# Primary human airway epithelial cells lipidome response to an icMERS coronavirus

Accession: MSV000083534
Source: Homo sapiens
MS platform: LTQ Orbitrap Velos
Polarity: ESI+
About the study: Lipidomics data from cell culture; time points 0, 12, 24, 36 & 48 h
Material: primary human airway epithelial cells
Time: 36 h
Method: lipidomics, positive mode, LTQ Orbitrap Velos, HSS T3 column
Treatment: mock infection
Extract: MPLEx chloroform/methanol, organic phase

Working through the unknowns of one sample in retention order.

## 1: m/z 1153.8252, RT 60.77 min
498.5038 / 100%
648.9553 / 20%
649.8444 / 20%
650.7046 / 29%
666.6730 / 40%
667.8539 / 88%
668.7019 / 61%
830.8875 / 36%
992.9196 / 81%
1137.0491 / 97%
Ion formula probably C60H117N2O18+. This ion alone may not settle the call.

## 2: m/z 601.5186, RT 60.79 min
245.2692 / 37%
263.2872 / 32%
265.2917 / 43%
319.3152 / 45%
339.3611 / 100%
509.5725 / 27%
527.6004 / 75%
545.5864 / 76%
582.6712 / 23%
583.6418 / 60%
Ion formula probably C39H69O4+. A better scan would help confirm this. Some main peaks are unassigned, so the spectrum may be mixed.

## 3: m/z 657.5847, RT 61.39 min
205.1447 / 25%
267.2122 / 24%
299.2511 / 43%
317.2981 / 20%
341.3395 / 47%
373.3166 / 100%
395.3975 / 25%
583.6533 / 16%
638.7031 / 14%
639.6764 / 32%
Ion formula C43H77O4+; adduct and structure open. A better scan would help confirm this.

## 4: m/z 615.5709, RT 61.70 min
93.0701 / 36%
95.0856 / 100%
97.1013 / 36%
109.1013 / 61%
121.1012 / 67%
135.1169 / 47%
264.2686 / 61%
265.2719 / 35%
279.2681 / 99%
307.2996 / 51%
Ranked ion formulas (unconfirmed): C36H75N2O5+ (score 0.61, explains 92%). The first would be C36H74N2O5 as [M+H]+. Assuming C36H75N2O5+: peaks explained: 307.2996 C21H39O+, 279.2681 C19H35O+, 264.2686 C18H34N+, 135.1169 C10H15+, 121.1012 C9H13+, 109.1013 C8H13+, 97.1013 C7H13+, 95.0856 C7H11+, 93.0701 C7H9+. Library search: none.

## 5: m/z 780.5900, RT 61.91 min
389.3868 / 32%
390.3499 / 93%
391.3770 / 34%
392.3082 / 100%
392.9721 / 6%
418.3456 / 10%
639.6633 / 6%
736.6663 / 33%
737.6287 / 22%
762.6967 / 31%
Ion formula probably C45H83NO7P+.

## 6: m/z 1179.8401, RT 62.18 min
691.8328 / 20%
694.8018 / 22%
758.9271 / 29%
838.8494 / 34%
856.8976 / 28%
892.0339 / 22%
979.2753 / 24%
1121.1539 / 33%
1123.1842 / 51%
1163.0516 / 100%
Ion formula probably C62H119N2O18+. This ion alone may not settle the call. Some main peaks are unassigned, so the spectrum may be mixed.

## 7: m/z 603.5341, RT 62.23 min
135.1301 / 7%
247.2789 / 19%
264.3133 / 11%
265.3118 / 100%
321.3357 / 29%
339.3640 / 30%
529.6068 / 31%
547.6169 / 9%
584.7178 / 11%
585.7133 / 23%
Ion formula probably C39H71O4+.

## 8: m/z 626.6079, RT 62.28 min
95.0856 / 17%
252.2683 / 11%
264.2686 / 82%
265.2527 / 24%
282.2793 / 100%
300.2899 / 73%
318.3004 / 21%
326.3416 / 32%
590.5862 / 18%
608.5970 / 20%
Tentatively the lipid Cer 39:0;O3 (C39H79NO4, [M+H]+).
Peak formulas, by exact mass: 95.0856 = C7H11+ | 252.2683 = C17H34N+ | 264.2686 = C18H34N+ | 265.2527 = C18H33O+ | 282.2793 = C18H36NO+ | 300.2899 = C18H38NO2+ | 318.3004 = C18H40NO3+ | 326.3416 = C21H44NO+ | 590.5862 = C39H76NO2+ | 608.5970 = C39H78NO3+

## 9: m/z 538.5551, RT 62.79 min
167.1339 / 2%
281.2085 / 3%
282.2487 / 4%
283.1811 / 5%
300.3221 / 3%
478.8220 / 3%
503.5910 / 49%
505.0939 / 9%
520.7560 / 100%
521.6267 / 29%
Ion formula probably C35H72NO2+. A better scan would help confirm this. Some main peaks are unassigned, so the spectrum may be mixed.

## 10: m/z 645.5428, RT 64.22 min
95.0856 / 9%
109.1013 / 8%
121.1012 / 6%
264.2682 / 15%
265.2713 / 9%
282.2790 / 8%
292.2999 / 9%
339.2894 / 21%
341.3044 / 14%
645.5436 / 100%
Ion formula probably C39H74NaO5+.
Peak formulas, by exact mass: 95.0856 = C7H11+ | 109.1013 = C8H13+ | 121.1012 = C9H13+ | 341.3044 = C21H41O3+ | 645.5436 = C39H74NaO5+ precursor

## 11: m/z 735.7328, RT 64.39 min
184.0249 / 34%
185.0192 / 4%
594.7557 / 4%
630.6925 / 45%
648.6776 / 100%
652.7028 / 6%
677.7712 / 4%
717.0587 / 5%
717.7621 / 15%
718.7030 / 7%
Ion formula probably C47H95N2O3+.
Peak formulas, by exact mass: 630.6925 = C44H88N+ | 718.7030 = C47H92NO3+

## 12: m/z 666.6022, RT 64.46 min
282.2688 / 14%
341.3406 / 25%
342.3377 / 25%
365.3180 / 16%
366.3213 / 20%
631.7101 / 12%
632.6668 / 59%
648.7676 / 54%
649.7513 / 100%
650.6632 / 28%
Ion formula probably C41H80NO5+. Some main peaks are unassigned, so the spectrum may be mixed.

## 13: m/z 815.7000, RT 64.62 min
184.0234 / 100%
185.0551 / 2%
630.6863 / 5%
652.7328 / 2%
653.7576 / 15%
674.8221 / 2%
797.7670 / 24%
Ion formula C47H96N2O6P+; adduct and structure open. A better scan would help confirm this.

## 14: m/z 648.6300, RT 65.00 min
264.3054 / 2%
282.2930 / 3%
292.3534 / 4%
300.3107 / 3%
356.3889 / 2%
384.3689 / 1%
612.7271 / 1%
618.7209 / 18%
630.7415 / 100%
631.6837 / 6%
Ion formula C42H82NO3+; adduct and structure open. A better scan would help confirm this. Some main peaks are unassigned, so the spectrum may be mixed.

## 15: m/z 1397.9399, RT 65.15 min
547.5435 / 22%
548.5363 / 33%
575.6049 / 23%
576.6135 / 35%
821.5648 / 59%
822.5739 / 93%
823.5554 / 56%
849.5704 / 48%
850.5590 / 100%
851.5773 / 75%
Ion formula probably C75H138NaO17P2+. What was isolated is the M+2 isotope of that ion.

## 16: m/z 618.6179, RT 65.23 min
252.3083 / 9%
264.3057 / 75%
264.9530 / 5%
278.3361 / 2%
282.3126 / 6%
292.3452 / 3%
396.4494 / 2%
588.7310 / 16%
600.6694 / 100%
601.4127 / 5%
Ion formula C41H80NO2+; adduct and structure open. A better scan would help confirm this. Some main peaks are unassigned, so the spectrum may be mixed.

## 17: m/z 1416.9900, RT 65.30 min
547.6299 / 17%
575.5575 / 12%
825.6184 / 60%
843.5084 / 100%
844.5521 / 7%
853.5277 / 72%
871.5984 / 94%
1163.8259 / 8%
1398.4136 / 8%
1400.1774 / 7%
Ion formula probably C77H144NO17P2+. Some main peaks are unassigned, so the spectrum may be mixed.

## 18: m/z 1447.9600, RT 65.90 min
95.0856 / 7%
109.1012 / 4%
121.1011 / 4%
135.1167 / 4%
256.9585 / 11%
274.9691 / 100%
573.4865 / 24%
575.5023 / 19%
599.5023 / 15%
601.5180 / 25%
Ion formula probably C79H142NaO17P2+.
Peak formulas, by exact mass: 95.0856 = C7H11+ | 256.9585 = C3H8NaO8P2+

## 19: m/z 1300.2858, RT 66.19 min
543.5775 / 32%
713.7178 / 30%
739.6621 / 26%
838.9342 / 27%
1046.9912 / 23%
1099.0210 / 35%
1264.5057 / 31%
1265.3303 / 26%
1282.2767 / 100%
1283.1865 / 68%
Ion formula probably C84H167N2O6+. This ion alone may not settle the call. Some main peaks are unassigned, so the spectrum may be mixed.

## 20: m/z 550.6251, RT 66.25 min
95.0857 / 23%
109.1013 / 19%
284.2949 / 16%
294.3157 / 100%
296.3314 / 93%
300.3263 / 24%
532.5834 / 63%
Small ions: 109.1013 C8H13+, 95.0857 C7H11+. No confident formula. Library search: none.

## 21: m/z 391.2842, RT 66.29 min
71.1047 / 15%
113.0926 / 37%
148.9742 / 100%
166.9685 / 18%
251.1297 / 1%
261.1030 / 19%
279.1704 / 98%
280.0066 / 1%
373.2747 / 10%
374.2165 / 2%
Ion formula probably C24H39O4+. Some main peaks are unassigned, so the spectrum may be mixed.

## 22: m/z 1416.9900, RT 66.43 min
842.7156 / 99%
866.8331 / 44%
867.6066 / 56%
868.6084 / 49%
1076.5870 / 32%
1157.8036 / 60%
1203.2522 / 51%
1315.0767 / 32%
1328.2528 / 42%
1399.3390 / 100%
Ion formula probably C77H144NO17P2+. Some main peaks are unassigned, so the spectrum may be mixed.

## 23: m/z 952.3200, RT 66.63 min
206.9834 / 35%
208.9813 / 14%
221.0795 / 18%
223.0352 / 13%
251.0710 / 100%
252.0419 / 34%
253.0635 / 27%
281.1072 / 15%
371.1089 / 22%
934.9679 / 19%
Reads as siloxane background ion. A better scan would help confirm this.

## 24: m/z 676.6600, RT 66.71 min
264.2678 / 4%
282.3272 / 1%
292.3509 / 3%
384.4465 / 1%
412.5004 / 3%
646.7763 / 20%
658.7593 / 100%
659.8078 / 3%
Reads as inorganic or metal-containing ion.

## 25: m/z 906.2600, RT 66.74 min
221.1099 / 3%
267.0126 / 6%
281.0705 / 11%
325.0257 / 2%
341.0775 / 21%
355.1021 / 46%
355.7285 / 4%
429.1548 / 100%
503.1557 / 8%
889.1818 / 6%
Reads as siloxane background ion. A better scan would help confirm this.

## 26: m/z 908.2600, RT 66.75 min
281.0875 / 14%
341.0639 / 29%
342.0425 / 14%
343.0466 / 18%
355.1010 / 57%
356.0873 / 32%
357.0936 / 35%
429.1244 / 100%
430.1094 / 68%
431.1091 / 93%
Reads as siloxane background ion. A better scan would help confirm this.

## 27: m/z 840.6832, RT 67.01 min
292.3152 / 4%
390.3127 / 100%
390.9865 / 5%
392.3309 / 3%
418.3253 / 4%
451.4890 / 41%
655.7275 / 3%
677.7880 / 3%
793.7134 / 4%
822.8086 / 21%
Tentatively the lipid PE O-44:3 (C49H94NO7P, [M+H]+). A better scan would help confirm this.
Peak formulas, by exact mass: 451.4890 = C31H63O+

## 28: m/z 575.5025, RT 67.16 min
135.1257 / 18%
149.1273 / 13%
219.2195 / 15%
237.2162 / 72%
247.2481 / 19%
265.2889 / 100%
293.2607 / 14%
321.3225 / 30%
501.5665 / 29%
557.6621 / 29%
Ion formula probably C37H67O4+.

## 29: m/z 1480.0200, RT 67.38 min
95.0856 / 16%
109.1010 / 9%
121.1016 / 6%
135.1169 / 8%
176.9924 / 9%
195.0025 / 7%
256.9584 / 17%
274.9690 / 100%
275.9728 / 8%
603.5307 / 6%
Ion formula probably C81H148NaO17P2+. What was isolated is the M+2 isotope of that ion.

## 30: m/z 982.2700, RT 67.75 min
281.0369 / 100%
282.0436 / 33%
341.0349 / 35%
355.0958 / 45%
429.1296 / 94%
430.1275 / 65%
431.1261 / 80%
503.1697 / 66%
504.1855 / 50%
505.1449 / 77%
Reads as siloxane background ion. A better scan would help confirm this.

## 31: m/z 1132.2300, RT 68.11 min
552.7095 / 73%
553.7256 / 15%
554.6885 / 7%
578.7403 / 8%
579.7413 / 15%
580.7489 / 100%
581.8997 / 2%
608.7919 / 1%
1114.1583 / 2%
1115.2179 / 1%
Ion formula probably C76H159N2O2+. This ion alone may not settle the call. Some main peaks are unassigned, so the spectrum may be mixed.

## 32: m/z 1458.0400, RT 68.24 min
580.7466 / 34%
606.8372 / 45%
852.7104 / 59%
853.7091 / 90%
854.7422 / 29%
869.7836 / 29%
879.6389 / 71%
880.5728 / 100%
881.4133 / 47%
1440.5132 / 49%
Ion formula probably C81H151O17P2+. This ion alone may not settle the call. Some main peaks are unassigned, so the spectrum may be mixed.

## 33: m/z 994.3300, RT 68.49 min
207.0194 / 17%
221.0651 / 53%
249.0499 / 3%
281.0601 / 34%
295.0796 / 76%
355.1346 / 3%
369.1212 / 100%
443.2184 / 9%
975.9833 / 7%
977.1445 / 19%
Reads as siloxane background ion. A better scan would help confirm this.

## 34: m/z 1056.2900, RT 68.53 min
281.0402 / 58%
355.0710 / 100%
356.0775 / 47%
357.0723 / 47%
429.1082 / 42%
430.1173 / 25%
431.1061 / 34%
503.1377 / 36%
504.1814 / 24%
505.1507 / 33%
Reads as siloxane background ion. A better scan would help confirm this.
